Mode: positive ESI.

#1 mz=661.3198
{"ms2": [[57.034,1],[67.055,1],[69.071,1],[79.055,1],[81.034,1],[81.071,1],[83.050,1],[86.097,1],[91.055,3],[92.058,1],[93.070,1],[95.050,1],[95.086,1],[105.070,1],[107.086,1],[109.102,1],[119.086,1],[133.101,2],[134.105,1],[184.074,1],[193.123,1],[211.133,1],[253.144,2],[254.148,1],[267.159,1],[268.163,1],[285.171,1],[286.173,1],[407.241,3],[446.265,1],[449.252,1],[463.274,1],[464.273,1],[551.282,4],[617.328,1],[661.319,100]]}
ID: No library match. Formula: undetermined. Low-mass fragments fit 133.101 C10H13+, 119.086 C9H11+, 105.070 C8H9+, 95.050 C6H7O+, 93.070 C7H9+, 91.055 C7H7+, 86.097 C5H12N+, 79.055 C6H7+. CE 27.5.

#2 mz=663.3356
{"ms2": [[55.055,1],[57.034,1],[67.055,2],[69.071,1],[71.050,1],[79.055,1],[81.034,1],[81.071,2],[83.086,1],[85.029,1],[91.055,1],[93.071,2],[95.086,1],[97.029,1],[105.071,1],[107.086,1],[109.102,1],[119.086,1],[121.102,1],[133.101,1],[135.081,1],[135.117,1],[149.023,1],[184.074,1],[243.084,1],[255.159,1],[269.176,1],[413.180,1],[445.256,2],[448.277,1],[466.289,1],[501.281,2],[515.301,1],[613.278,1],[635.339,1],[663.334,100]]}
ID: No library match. Formula: undetermined. Losses from the precursor: CO to 635.339, C6H10O5 to 501.281. Low-mass fragments fit 135.117 C10H15+, 135.081 C9H11O+, 133.101 C10H13+, 119.086 C9H11+, 109.102 C8H13+, 107.086 C8H11+, 97.029 C5H5O2+, 91.055 C7H7+, 85.029 C4H5O2+. CE 27.5.

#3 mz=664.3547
{"ms2": [[55.019,10,"C3H3O+"],[55.055,22,"C4H7+"],[57.034,49,"C3H5O+"],[67.055,38,"C5H7+"],[69.071,11,"C5H9+"],[79.055,53,"C6H7+"],[81.034,23,"C5H5O+"],[81.071,26,"C6H9+"],[83.050,15,"C5H7O+"],[83.086,19,"C6H11+"],[91.055,24,"C7H7+"],[93.071,63,"C7H9+"],[95.050,15,"C6H7O+"],[95.086,18,"C7H11+"],[97.102,9,"C7H13+"],[105.070,13,"C8H9+"],[107.086,16,"C8H11+"],[109.102,10,"C8H13+"],[119.086,11,"C9H11+"],[121.102,58,"C9H13+"],[125.096,12,"C8H13O+"],[129.055,16,"C6H9O3+"],[131.086,12,"C10H11+"],[139.112,17,"C9H15O+"],[149.096,13,"C10H13O+"],[167.107,19,"C10H15O2+"],[184.074,10],[199.133,9,"C11H19O3+"],[227.128,9,"C12H19O4+"],[241.144,100,"C13H21O4+"],[283.154,11,"C15H23O5+"],[301.165,33,"C15H25O6+"],[383.242,10,"C21H35O6+"],[395.243,22,"C22H35O6+"],[449.254,13],[467.264,71,"C25H39O8+"]]}
ID: C31H54NO14+; most likely C31H50O14 as [M+NH4]+. No structure assigned. CE 27.5.

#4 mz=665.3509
{"ms2": [[55.055,1,"C4H7+"],[57.034,3,"C3H5O+"],[61.029,4,"C2H5O2+"],[67.055,7,"C5H7+"],[69.034,2,"C4H5O+"],[69.071,2,"C5H9+"],[71.050,1,"C4H7O+"],[73.029,2,"C3H5O2+"],[79.055,4,"C6H7+"],[81.034,1,"C5H5O+"],[81.071,9,"C6H9+"],[83.086,2,"C6H11+"],[85.029,4,"C4H5O2+"],[91.040,2,"C3H7O3+"],[91.055,2,"C7H7+"],[93.070,6,"C7H9+"],[95.086,5,"C7H11+"],[97.029,3,"C5H5O2+"],[101.024,1,"C4H5O3+"],[107.086,3,"C8H11+"],[121.101,3,"C9H13+"],[133.101,1,"C10H13+"],[135.116,1,"C10H15+"],[149.133,2,"C11H17+"],[159.116,2,"C12H15+"],[195.138,2,"C12H19O2+"],[235.131,2,"C12H20NaO3+"],[243.084,2,"C9H16NaO6+"],[269.175,2,"C15H25O4+"],[409.258,1,"C23H37O6+"],[410.261,3],[435.274,2,"C25H39O6+"],[436.277,7],[453.209,20,"C21H34NaO9+"],[468.305,3],[665.350,100,"precursor"]]}
ID: C33H54NaO12+; most likely C33H54O12 as [M+Na]+. No structure assigned. CE 27.5.

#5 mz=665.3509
{"ms2": [[55.055,1,"C4H7+"],[57.034,1,"C3H5O+"],[61.029,4,"C2H5O2+"],[67.055,5,"C5H7+"],[69.034,2,"C4H5O+"],[69.071,2,"C5H9+"],[73.029,3,"C3H5O2+"],[79.055,3,"C6H7+"],[81.034,1,"C5H5O+"],[81.071,6,"C6H9+"],[83.086,1,"C6H11+"],[85.029,4,"C4H5O2+"],[91.040,2,"C3H7O3+"],[91.055,1,"C7H7+"],[93.070,5,"C7H9+"],[95.086,1,"C7H11+"],[97.029,3,"C5H5O2+"],[97.065,1,"C6H9O+"],[101.024,1,"C4H5O3+"],[107.086,3,"C8H11+"],[109.029,1,"C6H5O2+"],[111.081,1,"C7H11O+"],[117.070,1,"C9H9+"],[121.102,2,"C9H13+"],[127.039,1,"C6H7O3+"],[133.101,1,"C10H13+"],[135.117,1,"C10H15+"],[149.133,4,"C11H17+"],[159.117,2,"C12H15+"],[195.139,1,"C12H19O2+"],[235.131,2,"C12H20NaO3+"],[243.084,2,"C9H16NaO6+"],[291.156,1,"C15H24NaO4+"],[453.210,17,"C21H34NaO9+"],[454.214,1],[665.350,100,"precursor"]]}
ID: C33H54NaO12+; most likely C33H54O12 as [M+Na]+. No structure assigned. CE 27.5.

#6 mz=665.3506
{"ms2": [[55.055,1,"C4H7+"],[57.034,2,"C3H5O+"],[61.029,4,"C2H5O2+"],[67.055,5,"C5H7+"],[69.034,3,"C4H5O+"],[69.071,1,"C5H9+"],[73.029,3,"C3H5O2+"],[79.055,2,"C6H7+"],[81.034,1,"C5H5O+"],[81.071,6,"C6H9+"],[83.086,1,"C6H11+"],[85.029,4,"C4H5O2+"],[91.040,3,"C3H7O3+"],[91.055,1,"C7H7+"],[93.070,5,"C7H9+"],[95.086,2,"C7H11+"],[97.029,3,"C5H5O2+"],[97.065,1,"C6H9O+"],[99.045,1,"C5H7O2+"],[101.024,1,"C4H5O3+"],[107.086,2,"C8H11+"],[117.070,1,"C9H9+"],[121.102,1,"C9H13+"],[127.039,1,"C6H7O3+"],[133.102,2,"C10H13+"],[135.117,1,"C10H15+"],[149.133,3,"C11H17+"],[159.117,1,"C12H15+"],[177.128,1,"C12H17O+"],[195.137,2,"C12H19O2+"],[235.131,1,"C12H20NaO3+"],[243.084,2,"C9H16NaO6+"],[269.175,1,"C15H25O4+"],[291.157,1,"C15H24NaO4+"],[453.209,16,"C21H34NaO9+"],[665.350,100,"precursor"]]}
ID: C33H54NaO12+; most likely C33H54O12 as [M+Na]+. No structure assigned. CE 27.5.

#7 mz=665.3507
{"ms2": [[55.055,1,"C4H7+"],[57.034,1,"C3H5O+"],[61.029,4,"C2H5O2+"],[67.055,4,"C5H7+"],[69.034,3,"C4H5O+"],[69.071,1,"C5H9+"],[71.050,1,"C4H7O+"],[73.029,3,"C3H5O2+"],[79.055,2,"C6H7+"],[81.034,2,"C5H5O+"],[81.071,6,"C6H9+"],[83.086,2,"C6H11+"],[85.029,5,"C4H5O2+"],[91.040,3,"C3H7O3+"],[91.055,2,"C7H7+"],[93.070,4,"C7H9+"],[95.086,1,"C7H11+"],[97.029,5,"C5H5O2+"],[97.065,1,"C6H9O+"],[101.024,2,"C4H5O3+"],[105.070,1,"C8H9+"],[107.086,3,"C8H11+"],[121.102,1,"C9H13+"],[127.039,1,"C6H7O3+"],[131.086,1,"C10H11+"],[133.101,1,"C10H13+"],[135.117,1,"C10H15+"],[149.133,2,"C11H17+"],[159.117,1,"C12H15+"],[195.138,2,"C12H19O2+"],[235.130,2,"C12H20NaO3+"],[243.084,3,"C9H16NaO6+"],[269.175,1,"C15H25O4+"],[453.209,16,"C21H34NaO9+"],[454.215,1],[665.350,100,"precursor"]]}
ID: C33H54NaO12+; most likely C33H54O12 as [M+Na]+. No structure assigned. CE 27.5.

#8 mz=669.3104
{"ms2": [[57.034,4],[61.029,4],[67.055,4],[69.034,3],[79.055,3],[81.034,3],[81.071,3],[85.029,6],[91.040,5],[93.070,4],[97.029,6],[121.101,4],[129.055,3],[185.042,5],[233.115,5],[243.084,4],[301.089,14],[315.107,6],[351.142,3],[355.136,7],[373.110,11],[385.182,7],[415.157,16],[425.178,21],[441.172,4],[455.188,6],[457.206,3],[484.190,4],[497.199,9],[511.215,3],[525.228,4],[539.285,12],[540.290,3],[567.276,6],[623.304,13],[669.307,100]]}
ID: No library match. Formula: undetermined. Losses from the precursor: CH2O2 to 623.304. Low-mass fragments fit 129.055 C6H9O3+, 121.101 C9H13+, 97.029 C5H5O2+, 93.070 C7H9+, 91.040 C3H7O3+, 85.029 C4H5O2+. CE 27.5.

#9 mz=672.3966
{"ms2": [[55.055,7,"C4H7+"],[57.034,4],[67.055,24,"C5H7+"],[69.071,7,"C5H9+"],[79.055,26,"C6H7+"],[81.034,4],[81.071,27,"C6H9+"],[83.050,5,"C5H7O+"],[83.086,5,"C6H11+"],[91.055,19,"C7H7+"],[93.071,31,"C7H9+"],[95.050,7,"C6H7O+"],[95.086,11,"C7H11+"],[97.065,3],[105.070,12,"C8H9+"],[107.086,11,"C8H11+"],[117.070,5,"C9H9+"],[119.086,8,"C9H11+"],[121.102,5,"C9H13+"],[129.070,5,"C10H9+"],[131.086,3],[133.102,7,"C10H13+"],[135.117,3],[147.117,10,"C11H15+"],[149.133,5,"C11H17+"],[161.133,3],[171.117,7,"C13H15+"],[207.138,7,"C13H19O2+"],[269.175,18,"C15H25O4+"],[281.175,18,"C16H25O4+"],[475.306,100,"C28H43O6+"],[476.310,5]]}
ID: C34H58NO12+; most likely C34H54O12 as [M+NH4]+. No structure assigned. CE 27.5.

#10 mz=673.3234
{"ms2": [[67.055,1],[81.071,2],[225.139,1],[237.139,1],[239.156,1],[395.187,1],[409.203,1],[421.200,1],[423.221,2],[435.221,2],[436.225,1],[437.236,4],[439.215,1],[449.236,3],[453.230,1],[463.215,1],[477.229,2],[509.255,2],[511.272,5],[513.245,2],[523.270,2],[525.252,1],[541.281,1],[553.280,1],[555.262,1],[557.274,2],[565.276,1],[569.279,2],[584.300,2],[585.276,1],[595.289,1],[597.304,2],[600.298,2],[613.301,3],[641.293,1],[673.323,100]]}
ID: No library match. Formula: undetermined. Losses from the precursor: C2H4O2 to 613.301, C5H8O4 to 541.281, C6H10O5 to 511.272. Low-mass fragments fit 81.071 C6H9+. CE 27.5.

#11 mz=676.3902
{"ms2": [[55.055,8,"C4H7+"],[67.055,21,"C5H7+"],[69.071,7,"C5H9+"],[79.055,17,"C6H7+"],[81.034,6,"C5H5O+"],[81.071,32,"C6H9+"],[83.086,6,"C6H11+"],[85.029,4],[91.055,19,"C7H7+"],[93.070,16,"C7H9+"],[95.050,6,"C6H7O+"],[95.086,13,"C7H11+"],[97.065,4],[105.070,18,"C8H9+"],[107.086,11,"C8H11+"],[109.101,4,"C8H13+"],[117.070,5,"C9H9+"],[119.086,14,"C9H11+"],[121.101,9,"C9H13+"],[123.117,6,"C9H15+"],[129.070,5,"C10H9+"],[131.086,8,"C10H11+"],[133.101,8,"C10H13+"],[143.086,5,"C11H11+"],[145.101,5,"C11H13+"],[147.117,15,"C11H15+"],[157.101,4],[165.128,5,"C11H17O+"],[267.159,9,"C15H23O4+"],[369.243,7,"C24H33O3+"],[387.253,6],[433.296,4],[443.279,11],[461.289,100],[462.292,5],[479.300,22,"C27H43O7+"]]}
ID: C33H58NO13+; most likely C33H54O13 as [M+NH4]+. No structure assigned. CE 27.5.

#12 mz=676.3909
{"ms2": [[55.055,7,"C4H7+"],[67.055,23,"C5H7+"],[69.071,8,"C5H9+"],[79.055,15,"C6H7+"],[81.034,5,"C5H5O+"],[81.071,32,"C6H9+"],[83.050,5,"C5H7O+"],[83.086,7,"C6H11+"],[85.029,4],[91.055,18,"C7H7+"],[93.070,15,"C7H9+"],[95.050,6,"C6H7O+"],[95.086,12,"C7H11+"],[97.102,4],[105.070,14,"C8H9+"],[107.086,12,"C8H11+"],[109.102,4,"C8H13+"],[117.070,4,"C9H9+"],[119.086,12,"C9H11+"],[121.102,9,"C9H13+"],[123.117,7,"C9H15+"],[129.070,5,"C10H9+"],[131.086,8,"C10H11+"],[133.102,7,"C10H13+"],[145.101,4],[147.117,17,"C11H15+"],[157.102,5,"C12H13+"],[165.128,4],[267.159,10,"C15H23O4+"],[369.243,7,"C24H33O3+"],[387.253,7],[443.280,11],[461.290,100],[462.294,5],[479.301,24,"C27H43O7+"],[503.300,4]]}
ID: C33H58NO13+; most likely C33H54O13 as [M+NH4]+. No structure assigned. CE 27.5.

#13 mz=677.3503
{"ms2": [[55.055,2,"C4H7+"],[57.034,2,"C3H5O+"],[61.029,4,"C2H5O2+"],[67.055,6,"C5H7+"],[69.034,3,"C4H5O+"],[69.071,1,"C5H9+"],[73.029,2,"C3H5O2+"],[79.055,5,"C6H7+"],[81.034,2,"C5H5O+"],[81.071,6,"C6H9+"],[83.050,1,"C5H7O+"],[83.086,2,"C6H11+"],[85.029,3,"C4H5O2+"],[91.040,2,"C3H7O3+"],[91.055,4,"C7H7+"],[93.071,6,"C7H9+"],[95.050,2,"C6H7O+"],[95.086,3,"C7H11+"],[97.029,3,"C5H5O2+"],[105.071,2,"C8H9+"],[107.086,2,"C8H11+"],[117.070,1,"C9H9+"],[119.086,1,"C9H11+"],[121.102,1,"C9H13+"],[127.039,1,"C6H7O3+"],[133.102,3,"C10H13+"],[147.117,2,"C11H15+"],[149.133,1,"C11H17+"],[171.117,1,"C13H15+"],[243.085,2],[247.131,2,"C13H20NaO3+"],[256.265,2],[269.174,1,"C15H25O4+"],[453.210,8,"C21H34NaO9+"],[465.210,8],[677.350,100,"precursor"]]}
ID: Best ion formula, uncertain: C34H54NaO12+. CE 27.5.

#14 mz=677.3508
{"ms2": [[55.055,1,"C4H7+"],[57.034,1,"C3H5O+"],[61.029,4,"C2H5O2+"],[67.055,5,"C5H7+"],[69.034,2,"C4H5O+"],[69.071,1,"C5H9+"],[73.029,2,"C3H5O2+"],[79.055,5,"C6H7+"],[81.034,2,"C5H5O+"],[81.071,5,"C6H9+"],[83.050,1,"C5H7O+"],[85.029,4,"C4H5O2+"],[91.040,2,"C3H7O3+"],[91.055,3,"C7H7+"],[93.070,5,"C7H9+"],[95.050,1,"C6H7O+"],[95.086,2,"C7H11+"],[97.029,2,"C5H5O2+"],[97.065,1,"C6H9O+"],[101.024,1,"C4H5O3+"],[105.070,2,"C8H9+"],[107.086,2,"C8H11+"],[117.070,1,"C9H9+"],[119.086,1,"C9H11+"],[121.102,1,"C9H13+"],[127.039,1,"C6H7O3+"],[129.070,1,"C10H9+"],[147.117,1,"C11H15+"],[149.132,2,"C11H17+"],[159.117,1,"C12H15+"],[171.117,1,"C13H15+"],[243.084,2,"C9H16NaO6+"],[247.132,1],[453.210,8,"C21H34NaO9+"],[465.209,8,"C22H34NaO9+"],[677.351,100,"precursor"]]}
ID: Best ion formula, uncertain: C34H54NaO12+. CE 27.5.

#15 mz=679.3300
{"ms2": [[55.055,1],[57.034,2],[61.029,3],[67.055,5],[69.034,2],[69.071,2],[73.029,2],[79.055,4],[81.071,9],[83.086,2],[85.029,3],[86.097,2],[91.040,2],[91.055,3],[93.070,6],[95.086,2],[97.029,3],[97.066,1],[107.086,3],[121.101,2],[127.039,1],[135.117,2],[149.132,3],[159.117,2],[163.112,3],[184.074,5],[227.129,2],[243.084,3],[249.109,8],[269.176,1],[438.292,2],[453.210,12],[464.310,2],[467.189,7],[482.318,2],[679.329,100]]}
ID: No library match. Formula: undetermined. Low-mass fragments fit 163.112 C11H15O+, 159.117 C12H15+, 149.132 C11H17+, 135.117 C10H15+, 127.039 C6H7O3+, 121.101 C9H13+, 107.086 C8H11+, 97.029 C5H5O2+, 95.086 C7H11+, 93.070 C7H9+, 91.055 C7H7+, 85.029 C4H5O2+. CE 27.5.

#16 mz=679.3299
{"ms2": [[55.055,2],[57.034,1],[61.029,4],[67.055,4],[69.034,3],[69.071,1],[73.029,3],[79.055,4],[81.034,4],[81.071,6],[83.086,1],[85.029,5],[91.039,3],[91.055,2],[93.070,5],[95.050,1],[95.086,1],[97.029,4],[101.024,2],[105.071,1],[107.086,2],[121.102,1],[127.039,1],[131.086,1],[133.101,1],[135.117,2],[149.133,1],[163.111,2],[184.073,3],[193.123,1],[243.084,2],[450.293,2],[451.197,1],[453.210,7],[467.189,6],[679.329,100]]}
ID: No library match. Formula: undetermined. Low-mass fragments fit 163.111 C11H15O+, 149.133 C11H17+, 135.117 C10H15+, 133.101 C10H13+, 131.086 C10H11+, 127.039 C6H7O3+, 121.102 C9H13+, 107.086 C8H11+, 101.024 C4H5O3+, 97.029 C5H5O2+, 93.070 C7H9+, 91.055 C7H7+, 91.039 C3H7O3+, 85.029 C4H5O2+. CE 27.5.

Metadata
Organism listed for the study: Bergenia purpurascens
Instrument: Q Exactive
Data set: Reference metabolome of Bergenia purpurascens, several tissues, redundant spectra removed
